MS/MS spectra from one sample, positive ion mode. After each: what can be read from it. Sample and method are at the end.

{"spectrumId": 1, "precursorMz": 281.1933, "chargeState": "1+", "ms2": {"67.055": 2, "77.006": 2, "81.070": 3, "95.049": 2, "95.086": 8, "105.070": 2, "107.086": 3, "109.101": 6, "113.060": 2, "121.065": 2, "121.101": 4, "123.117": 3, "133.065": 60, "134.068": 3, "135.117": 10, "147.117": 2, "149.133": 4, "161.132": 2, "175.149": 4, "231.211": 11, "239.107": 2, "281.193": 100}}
Fragments with one fitting formula: 149.133 C11H17+, 135.117 C10H15+, 123.117 C9H15+, 121.101 C9H13+, 109.101 C8H13+, 95.086 C7H11+. Formula candidates: C17H29OS+ (score 0.27, explains 90%). Observed at 244 s.

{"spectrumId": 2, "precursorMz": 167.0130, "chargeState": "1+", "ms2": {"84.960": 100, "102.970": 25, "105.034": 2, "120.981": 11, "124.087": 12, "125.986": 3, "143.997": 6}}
Probably not a sample metabolite as such: calcium adduct ion, CaC5H7N2O2+. Observed at 239 s.

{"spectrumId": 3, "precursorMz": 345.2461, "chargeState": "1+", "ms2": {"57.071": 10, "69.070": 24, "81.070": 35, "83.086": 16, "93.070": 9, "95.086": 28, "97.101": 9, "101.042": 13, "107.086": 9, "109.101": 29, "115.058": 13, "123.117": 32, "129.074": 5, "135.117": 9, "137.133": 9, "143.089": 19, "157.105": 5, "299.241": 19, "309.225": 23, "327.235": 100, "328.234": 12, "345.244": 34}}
Best ion formula, uncertain: C19H37O3S+. Observed at 240 s.
Peak assignments: m/z 57.071 C4H9+ | m/z 69.070 C5H9+ | m/z 81.070 C6H9+ | m/z 83.086 C6H11+ | m/z 93.070 C7H9+ | m/z 95.086 C7H11+ | m/z 97.101 C7H13+ | m/z 101.042 C5H9S+ | m/z 107.086 C8H11+ | m/z 109.101 C8H13+ | m/z 115.058 C6H11S+ | m/z 123.117 C9H15+ | m/z 129.074 C7H13S+ | m/z 135.117 C10H15+ | m/z 137.133 C10H17+ | m/z 143.089 C8H15S+ | m/z 157.105 C9H17S+ | m/z 299.241 C18H35OS+ (loss of CH2O2) | m/z 309.225 C19H33OS+ (loss of 2 H2O) | m/z 327.235 C19H35O2S+ (loss of H2O) | m/z 345.244 precursor

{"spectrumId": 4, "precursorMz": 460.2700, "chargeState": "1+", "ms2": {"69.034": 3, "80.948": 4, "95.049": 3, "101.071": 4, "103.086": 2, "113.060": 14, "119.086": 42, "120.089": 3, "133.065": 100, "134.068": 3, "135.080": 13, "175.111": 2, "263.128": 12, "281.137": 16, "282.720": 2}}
Best ion formula, uncertain: C26H38NO6+. Observed at 246 s.
Peak assignments: m/z 113.060 C6H9O2+ | m/z 119.086 C9H11+ | m/z 133.065 C9H9O+ | m/z 135.080 C9H11O+ | m/z 263.128 C15H19O4+

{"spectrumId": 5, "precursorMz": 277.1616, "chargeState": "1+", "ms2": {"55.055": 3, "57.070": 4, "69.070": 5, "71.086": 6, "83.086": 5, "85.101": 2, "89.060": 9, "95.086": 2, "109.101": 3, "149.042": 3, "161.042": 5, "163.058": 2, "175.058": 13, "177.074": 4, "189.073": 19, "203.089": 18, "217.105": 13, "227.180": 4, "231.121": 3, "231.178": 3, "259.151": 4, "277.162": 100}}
Best ion formula, uncertain: C17H25OS+. A better scan would help confirm this. Observed at 245 s.
Peak assignments: m/z 55.055 C4H7+ | m/z 57.070 C4H9+ | m/z 69.070 C5H9+ | m/z 71.086 C5H11+ | m/z 83.086 C6H11+ | m/z 85.101 C6H13+ | m/z 95.086 C7H11+ | m/z 109.101 C8H13+ | m/z 149.042 C9H9S+ | m/z 161.042 C10H9S+ | m/z 163.058 C10H11S+ | m/z 175.058 C11H11S+ | m/z 177.074 C11H13S+ | m/z 189.073 C12H13S+ (loss of C5H12O) | m/z 203.089 C13H15S+ (loss of C4H10O) | m/z 217.105 C14H17S+ (loss of C3H8O) | m/z 227.180 C17H23+ (loss of H2OS) | m/z 231.121 C15H19S+ (loss of C2H6O) | m/z 259.151 C17H23S+ (loss of H2O) | m/z 277.162 precursor

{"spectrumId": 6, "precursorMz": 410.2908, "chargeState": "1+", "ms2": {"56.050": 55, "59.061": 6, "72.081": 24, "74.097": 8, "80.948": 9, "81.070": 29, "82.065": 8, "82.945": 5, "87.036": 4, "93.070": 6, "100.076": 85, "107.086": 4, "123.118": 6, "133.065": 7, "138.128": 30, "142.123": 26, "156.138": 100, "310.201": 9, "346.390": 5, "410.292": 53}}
Best ion formula, uncertain: C23H40NO5+. Observed at 241 s.
Peak assignments: m/z 56.050 C3H6N+ | m/z 72.081 C4H10N+ | m/z 74.097 C4H12N+ | m/z 81.070 C6H9+ | m/z 82.065 C5H8N+ | m/z 93.070 C7H9+ | m/z 100.076 C5H10NO+ | m/z 107.086 C8H11+ | m/z 123.118 C9H15+ | m/z 133.065 C9H9O+ | m/z 138.128 C9H16N+ | m/z 142.123 C8H16NO+ | m/z 156.138 C9H18NO+ | m/z 310.201 C17H28NO4+ | m/z 410.292 precursor

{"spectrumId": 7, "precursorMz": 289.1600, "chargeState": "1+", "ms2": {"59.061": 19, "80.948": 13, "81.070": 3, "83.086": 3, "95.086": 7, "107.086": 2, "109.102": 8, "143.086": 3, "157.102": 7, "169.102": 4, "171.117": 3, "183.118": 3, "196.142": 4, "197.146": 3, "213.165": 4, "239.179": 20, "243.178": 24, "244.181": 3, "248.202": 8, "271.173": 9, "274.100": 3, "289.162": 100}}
Fragments with one fitting formula: 171.117 C13H15+, 169.102 C13H13+, 157.102 C12H13+, 143.086 C11H11+, 109.102 C8H13+, 107.086 C8H11+, 95.086 C7H11+, 83.086 C6H11+, 81.070 C6H9+, 59.061 C2H7N2+. Observed at 237 s.

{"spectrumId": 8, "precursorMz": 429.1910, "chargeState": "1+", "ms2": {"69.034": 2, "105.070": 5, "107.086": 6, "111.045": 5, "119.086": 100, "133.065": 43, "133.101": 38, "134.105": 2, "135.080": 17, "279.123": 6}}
Best ion formula, uncertain: C24H29O7+. Observed at 246 s.
Peak assignments: m/z 105.070 C8H9+ | m/z 107.086 C8H11+ | m/z 111.045 C6H7O2+ | m/z 119.086 C9H11+ | m/z 133.065 C9H9O+ | m/z 133.101 C10H13+ | m/z 135.080 C9H11O+ | m/z 279.123 C15H19O5+

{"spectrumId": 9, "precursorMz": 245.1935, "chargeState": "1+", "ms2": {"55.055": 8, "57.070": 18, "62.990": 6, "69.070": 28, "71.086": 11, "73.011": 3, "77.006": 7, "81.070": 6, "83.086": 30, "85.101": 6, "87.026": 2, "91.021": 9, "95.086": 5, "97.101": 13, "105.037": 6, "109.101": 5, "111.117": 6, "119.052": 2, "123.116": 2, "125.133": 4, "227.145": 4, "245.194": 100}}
Ion C14H29OS+, likely [M+H]+ of C14H28OS; structure open. Observed at 245 s.
Peak assignments: m/z 55.055 C4H7+ | m/z 57.070 C4H9+ | m/z 62.990 CH3OS+ | m/z 69.070 C5H9+ | m/z 71.086 C5H11+ | m/z 73.011 C3H5S+ | m/z 77.006 C2H5OS+ | m/z 81.070 C6H9+ | m/z 83.086 C6H11+ | m/z 85.101 C6H13+ | m/z 87.026 C4H7S+ | m/z 91.021 C3H7OS+ | m/z 95.086 C7H11+ | m/z 97.101 C7H13+ | m/z 105.037 C4H9OS+ | m/z 109.101 C8H13+ | m/z 111.117 C8H15+ | m/z 119.052 C5H11OS+ | m/z 123.116 C9H15+ | m/z 125.133 C9H17+ | m/z 245.194 precursor

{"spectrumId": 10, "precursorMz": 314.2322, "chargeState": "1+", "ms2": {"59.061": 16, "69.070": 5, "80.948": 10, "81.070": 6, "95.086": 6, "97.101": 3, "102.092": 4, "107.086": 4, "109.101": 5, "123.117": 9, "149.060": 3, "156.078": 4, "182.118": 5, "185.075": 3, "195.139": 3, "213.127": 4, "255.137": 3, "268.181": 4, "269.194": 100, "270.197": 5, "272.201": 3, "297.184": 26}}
Composition C17H32NO4+; not identified further. A better scan would help confirm this. Observed at 239 s.

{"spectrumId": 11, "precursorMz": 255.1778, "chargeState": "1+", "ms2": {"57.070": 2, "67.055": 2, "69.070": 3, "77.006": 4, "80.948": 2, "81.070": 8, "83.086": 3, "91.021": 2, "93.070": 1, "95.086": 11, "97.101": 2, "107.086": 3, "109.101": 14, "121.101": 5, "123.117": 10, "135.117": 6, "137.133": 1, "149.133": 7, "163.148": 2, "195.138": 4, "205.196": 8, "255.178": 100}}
Best ion formula, uncertain: C15H27OS+. Observed at 244 s.
Peak assignments: m/z 57.070 C4H9+ | m/z 67.055 C5H7+ | m/z 69.070 C5H9+ | m/z 77.006 C2H5OS+ | m/z 81.070 C6H9+ | m/z 83.086 C6H11+ | m/z 91.021 C3H7OS+ | m/z 93.070 C7H9+ | m/z 95.086 C7H11+ | m/z 97.101 C7H13+ | m/z 107.086 C8H11+ | m/z 109.101 C8H13+ | m/z 121.101 C9H13+ | m/z 123.117 C9H15+ | m/z 135.117 C10H15+ | m/z 137.133 C10H17+ | m/z 149.133 C11H17+ | m/z 163.148 C12H19+ (loss of C3H8OS) | m/z 205.196 C15H25+ (loss of H2OS) | m/z 255.178 precursor

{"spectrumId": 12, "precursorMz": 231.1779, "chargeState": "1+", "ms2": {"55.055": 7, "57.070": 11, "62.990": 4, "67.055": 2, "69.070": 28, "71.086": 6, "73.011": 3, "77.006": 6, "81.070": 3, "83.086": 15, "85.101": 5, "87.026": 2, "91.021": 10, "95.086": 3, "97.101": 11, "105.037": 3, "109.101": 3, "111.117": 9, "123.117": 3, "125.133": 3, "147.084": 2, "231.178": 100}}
Ion C13H27OS+, likely [M+H]+ of C13H26OS; structure open. Observed at 238 s.
Peak assignments: m/z 55.055 C4H7+ | m/z 57.070 C4H9+ | m/z 62.990 CH3OS+ | m/z 67.055 C5H7+ | m/z 69.070 C5H9+ | m/z 71.086 C5H11+ | m/z 73.011 C3H5S+ | m/z 77.006 C2H5OS+ | m/z 81.070 C6H9+ | m/z 83.086 C6H11+ | m/z 85.101 C6H13+ | m/z 87.026 C4H7S+ | m/z 91.021 C3H7OS+ | m/z 95.086 C7H11+ | m/z 97.101 C7H13+ | m/z 105.037 C4H9OS+ | m/z 109.101 C8H13+ | m/z 111.117 C8H15+ | m/z 123.117 C9H15+ | m/z 125.133 C9H17+ | m/z 147.084 C7H15OS+ (loss of C6H12) | m/z 231.178 precursor
Ranked candidates for C13H26OS [M+H]+: 1-sulfinyltridecane, CCCCCCCCCCCCC=S=O, p=11% | other, p=89%

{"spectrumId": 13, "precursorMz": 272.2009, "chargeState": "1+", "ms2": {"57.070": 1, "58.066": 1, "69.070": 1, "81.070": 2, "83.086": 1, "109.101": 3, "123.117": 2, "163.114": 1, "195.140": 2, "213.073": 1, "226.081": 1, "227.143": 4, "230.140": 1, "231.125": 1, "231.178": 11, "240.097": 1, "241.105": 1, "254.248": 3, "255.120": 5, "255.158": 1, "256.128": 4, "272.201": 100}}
Composition C18H26NO+; not identified further. A better scan would help confirm this. Observed at 241 s.

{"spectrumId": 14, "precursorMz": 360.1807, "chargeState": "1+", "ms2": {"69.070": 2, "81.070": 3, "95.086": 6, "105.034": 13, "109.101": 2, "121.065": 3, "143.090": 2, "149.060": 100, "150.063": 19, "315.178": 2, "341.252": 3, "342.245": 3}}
Best ion formula, uncertain: C20H26NO5+. Observed at 244 s.
Peak assignments: m/z 95.086 C7H11+ | m/z 105.034 C7H5O+ | m/z 149.060 C9H9O2+

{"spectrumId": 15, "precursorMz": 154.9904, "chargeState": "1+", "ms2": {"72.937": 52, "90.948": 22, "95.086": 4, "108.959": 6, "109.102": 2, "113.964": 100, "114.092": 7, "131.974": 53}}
Likely inorganic or metal-containing ion. Observed at 241 s.

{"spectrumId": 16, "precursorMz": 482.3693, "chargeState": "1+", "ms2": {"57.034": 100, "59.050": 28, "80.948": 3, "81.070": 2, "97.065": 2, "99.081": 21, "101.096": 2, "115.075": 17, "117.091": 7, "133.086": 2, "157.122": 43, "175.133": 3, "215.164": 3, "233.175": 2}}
Ion C24H52NO8+, likely [M+NH4]+ of C24H48O8; structure open. Class: Organooxygen compounds. Observed at 238 s.
Peak assignments: m/z 57.034 C3H5O+ | m/z 59.050 C3H7O+ | m/z 99.081 C6H11O+ | m/z 115.075 C6H11O2+ | m/z 117.091 C6H13O2+ | m/z 157.122 C9H17O2+
Ranked candidates for C24H48O8 [M+NH4]+: C=CCOCC(C)OCC(C)OCC(C)OCC(C)OCC(C)OCC(C)OCC(C)O (in silico), p=22% | other, p=78%

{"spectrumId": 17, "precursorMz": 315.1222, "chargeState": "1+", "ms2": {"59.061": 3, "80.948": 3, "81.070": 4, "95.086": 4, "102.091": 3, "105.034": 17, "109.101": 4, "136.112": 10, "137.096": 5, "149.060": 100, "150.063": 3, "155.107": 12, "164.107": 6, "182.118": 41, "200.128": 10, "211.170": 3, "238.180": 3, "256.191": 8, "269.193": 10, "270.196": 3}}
Likely Diethylene glycol dibenzoate, O=C(OCCOCCOC(=O)c1ccccc1)c1ccccc1 (C18H18O5, [M+H]+). Observed at 244 s.
Peak assignments: m/z 105.034 C7H5O+ benzoyl | m/z 137.096 C9H13O+ | m/z 149.060 C9H9O2+ (piece *CCOC(=O)c1ccccc1)
Ranked candidates for C18H18O5 [M+H]+: Diethylene glycol dibenzoate, O=C(OCCOCCOC(=O)c1ccccc1)c1ccccc1, p=83% | other, p=17%

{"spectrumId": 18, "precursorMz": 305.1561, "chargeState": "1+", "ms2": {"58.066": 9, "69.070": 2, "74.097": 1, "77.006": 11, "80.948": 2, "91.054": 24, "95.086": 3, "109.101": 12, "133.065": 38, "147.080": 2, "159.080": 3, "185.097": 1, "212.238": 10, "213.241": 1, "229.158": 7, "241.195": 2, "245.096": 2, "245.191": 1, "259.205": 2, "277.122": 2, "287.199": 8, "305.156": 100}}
Tentatively Hexaethylene glycol, OCCOCCOCCOCCOCCOCCO (C12H26O7, [M+Na]+). This ion alone may not settle the call. Observed at 242 s.
Peak assignments: m/z 69.070 C5H9+ | m/z 91.054 C7H7+ | m/z 95.086 C7H11+ | m/z 109.101 C8H13+ | m/z 133.065 C9H9O+ | m/z 147.080 C10H11O+ | m/z 159.080 C11H11O+ | m/z 305.156 precursor

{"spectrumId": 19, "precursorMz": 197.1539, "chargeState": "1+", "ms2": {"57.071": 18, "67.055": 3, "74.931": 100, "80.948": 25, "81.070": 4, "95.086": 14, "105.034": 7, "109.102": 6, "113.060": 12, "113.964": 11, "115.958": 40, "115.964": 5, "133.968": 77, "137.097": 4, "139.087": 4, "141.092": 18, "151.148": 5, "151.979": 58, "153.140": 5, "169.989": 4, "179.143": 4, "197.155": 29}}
Ion C12H21O2+, likely [M+H]+ of C12H20O2; structure open. Some main peaks are unassigned, so the spectrum may be mixed. Observed at 243 s.

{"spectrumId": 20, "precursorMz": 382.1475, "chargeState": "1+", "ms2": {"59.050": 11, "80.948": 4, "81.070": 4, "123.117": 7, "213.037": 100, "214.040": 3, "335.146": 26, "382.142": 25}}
Best ion formula, uncertain: C16H25NNaO8+. Observed at 236 s.
Peak assignments: m/z 59.050 C3H7O+ | m/z 123.117 C9H15+ | m/z 213.037 C7H10NaO6+

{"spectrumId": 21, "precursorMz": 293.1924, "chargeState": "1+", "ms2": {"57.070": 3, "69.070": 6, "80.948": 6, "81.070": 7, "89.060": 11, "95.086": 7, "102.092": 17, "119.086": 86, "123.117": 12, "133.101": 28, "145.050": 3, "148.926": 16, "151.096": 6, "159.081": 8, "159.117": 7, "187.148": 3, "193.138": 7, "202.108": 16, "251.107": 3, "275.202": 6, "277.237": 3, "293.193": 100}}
Fragments with one fitting formula: 159.117 C12H15+, 133.101 C10H13+, 123.117 C9H15+, 119.086 C9H11+, 95.086 C7H11+, 89.060 C4H9O2+, 81.070 C6H9+, 69.070 C5H9+. Observed at 246 s.

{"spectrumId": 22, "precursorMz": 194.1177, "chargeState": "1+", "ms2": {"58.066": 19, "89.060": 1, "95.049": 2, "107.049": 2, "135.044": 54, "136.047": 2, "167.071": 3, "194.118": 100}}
Ion C11H16NO2+, likely [M]+ of C11H16NO2; structure open. Observed at 247 s.
Peak assignments: m/z 58.066 C3H8N+ | m/z 107.049 C7H7O+ (loss of C4H9NO) | m/z 135.044 C8H7O2+ (loss of C3H9N) | m/z 194.118 precursor
Ranked candidates for C11H16NO2 [M]+: (4-carboxyphenyl)methyl-trimethylazanium, C[N+](C)(C)Cc1ccc(C(=O)O)cc1, p=57% | (3-carboxyphenyl)methyl-trimethylazanium, C[N+](C)(C)Cc1cccc(C(=O)O)c1, p=6% | other, p=37%

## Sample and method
Source given for the study: environmental samples
Instrument: Q Exactive
Preparation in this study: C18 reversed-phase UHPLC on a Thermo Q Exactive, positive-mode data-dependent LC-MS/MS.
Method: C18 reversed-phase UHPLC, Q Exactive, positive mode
Dataset: EMP 500 Metabolomics
